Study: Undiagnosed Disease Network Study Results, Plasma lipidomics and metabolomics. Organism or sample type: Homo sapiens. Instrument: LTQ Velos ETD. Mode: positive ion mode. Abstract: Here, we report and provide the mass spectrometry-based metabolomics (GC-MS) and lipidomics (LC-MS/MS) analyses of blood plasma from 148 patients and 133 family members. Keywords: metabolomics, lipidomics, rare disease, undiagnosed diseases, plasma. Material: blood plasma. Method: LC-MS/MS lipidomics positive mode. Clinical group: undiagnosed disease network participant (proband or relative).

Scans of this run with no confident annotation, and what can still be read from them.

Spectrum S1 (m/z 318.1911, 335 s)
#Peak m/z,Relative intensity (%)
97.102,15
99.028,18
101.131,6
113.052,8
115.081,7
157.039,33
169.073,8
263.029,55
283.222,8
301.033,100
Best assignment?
Ion formula C15H28NO6+; adduct and structure open. A better scan would help confirm this. Much of the strong signal is not assigned to this ion.

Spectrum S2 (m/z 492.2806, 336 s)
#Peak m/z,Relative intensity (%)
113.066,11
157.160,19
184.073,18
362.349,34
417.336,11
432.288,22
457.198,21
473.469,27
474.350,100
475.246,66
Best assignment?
Ion formula C23H42NO10+; adduct and structure open. A better scan would help confirm this.

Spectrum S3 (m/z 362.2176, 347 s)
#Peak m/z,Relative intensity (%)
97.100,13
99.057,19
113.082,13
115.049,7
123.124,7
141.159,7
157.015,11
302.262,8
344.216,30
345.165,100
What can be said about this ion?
Ion formula C17H32NO7+; adduct and structure open. A better scan would help confirm this. Much of the strong signal is not assigned to this ion.

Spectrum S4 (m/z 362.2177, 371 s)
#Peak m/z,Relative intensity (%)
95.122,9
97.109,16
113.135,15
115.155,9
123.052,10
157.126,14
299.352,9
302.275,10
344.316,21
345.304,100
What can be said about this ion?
Ion formula C17H32NO7+; adduct and structure open. A better scan would help confirm this.

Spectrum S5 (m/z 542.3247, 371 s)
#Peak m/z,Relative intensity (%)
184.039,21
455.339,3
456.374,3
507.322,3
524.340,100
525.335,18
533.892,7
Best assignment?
Ion formula probably C28H49NO7P+. A better scan would help confirm this. Much of the strong signal is not assigned to this ion.

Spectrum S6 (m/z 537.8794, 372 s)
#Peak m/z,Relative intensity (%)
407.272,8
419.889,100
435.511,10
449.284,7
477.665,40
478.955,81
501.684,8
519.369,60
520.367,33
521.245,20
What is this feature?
Likely inorganic or metal-containing ion. A better scan would help confirm this. Estimated probability 0.78.

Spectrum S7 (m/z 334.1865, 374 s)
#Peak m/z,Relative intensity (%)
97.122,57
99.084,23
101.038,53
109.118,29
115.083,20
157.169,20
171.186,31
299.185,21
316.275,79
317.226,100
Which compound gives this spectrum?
Ion formula probably C15H28NO7+. A better scan would help confirm this.

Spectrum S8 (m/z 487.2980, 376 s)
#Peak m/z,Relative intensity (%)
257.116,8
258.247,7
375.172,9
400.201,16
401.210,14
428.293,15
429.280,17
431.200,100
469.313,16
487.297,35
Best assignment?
Ion formula probably C29H44O4P+. A better scan would help confirm this. Much of the strong signal is not assigned to this ion.

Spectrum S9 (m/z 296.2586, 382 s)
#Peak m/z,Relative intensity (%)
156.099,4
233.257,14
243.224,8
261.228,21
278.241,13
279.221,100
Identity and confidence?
Ion formula C18H34NO2+; adduct and structure open. A better scan would help confirm this.

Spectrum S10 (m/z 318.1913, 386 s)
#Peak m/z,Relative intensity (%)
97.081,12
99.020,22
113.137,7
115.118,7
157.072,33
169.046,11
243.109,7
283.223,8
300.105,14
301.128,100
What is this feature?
Ion formula C15H28NO6+; adduct and structure open. A better scan would help confirm this. Much of the strong signal is not assigned to this ion.

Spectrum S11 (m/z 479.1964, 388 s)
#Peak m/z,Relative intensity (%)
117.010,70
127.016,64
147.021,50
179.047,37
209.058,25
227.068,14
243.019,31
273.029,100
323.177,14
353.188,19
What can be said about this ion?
Ion C21H37O8P2+, likely [M+H]+ of C21H36O8P2; structure open. Estimated probability 0.81.
Fragment ions: 353.188 = C19H30O4P+ loss of C2H7O4P; 323.177 = C18H28O3P+ loss of C3H9O5P; 273.029 = C7H15O7P2+; 243.019 = C6H13O6P2+; 209.058 = C7H14O5P+; 179.047 = C6H12O4P+; 147.021 = C5H8O3P+; 127.016 = C2H8O4P+
Chance of each structure for C21H36O8P2 [M+H]+: COP(=O)(OC)OCC1(CO)COP(Oc2ccc(C(C)(C)C)cc2C(C)(C)C)OC1 (in silico) (0.13); other (0.87)

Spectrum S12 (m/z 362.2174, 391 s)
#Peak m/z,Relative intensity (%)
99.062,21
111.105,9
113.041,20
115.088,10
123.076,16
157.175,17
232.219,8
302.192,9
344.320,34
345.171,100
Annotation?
Ion formula C17H32NO7+; adduct and structure open. A better scan would help confirm this.

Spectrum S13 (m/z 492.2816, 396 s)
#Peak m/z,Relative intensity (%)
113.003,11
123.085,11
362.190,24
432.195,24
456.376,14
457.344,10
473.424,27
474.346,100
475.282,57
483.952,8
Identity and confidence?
Ion formula probably C23H42NO10+. A better scan would help confirm this.

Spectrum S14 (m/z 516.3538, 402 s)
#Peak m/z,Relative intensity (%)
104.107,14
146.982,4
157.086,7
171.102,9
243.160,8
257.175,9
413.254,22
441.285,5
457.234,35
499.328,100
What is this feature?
Ion formula probably C27H50NO8+. The call may need more than this one scan. Estimated probability 0.65.
Fragment ions: 499.328 = C27H47O8+ loss of NH3; 441.285 = C24H41O7+ loss of C3H9NO; 413.254 = C22H37O7+ loss of C5H13NO; 257.175 = C14H25O4+; 243.160 = C13H23O4+; 171.102 = C9H15O3+; 157.086 = C8H13O3+
Chance of each structure for C27H46O8 [M+NH4]+: COC(=O)COCCOCCOCCOCCOCCOc1ccc(C(C)(C)CC(C)(C)C)cc1 (in silico) (0.12); other (0.88)

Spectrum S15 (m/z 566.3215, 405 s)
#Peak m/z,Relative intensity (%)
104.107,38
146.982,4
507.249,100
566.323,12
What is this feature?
Probably LPC 20:4, C28H50NO7P, as [M+Na]+. Estimated probability 0.89.
Fragment ions: 566.323 = C28H50NNaO7P+ precursor; 507.249 = C25H41NaO7P+ loss of C3H9N; 146.982 = C2H5NaO4P+; 104.107 = C5H14NO+
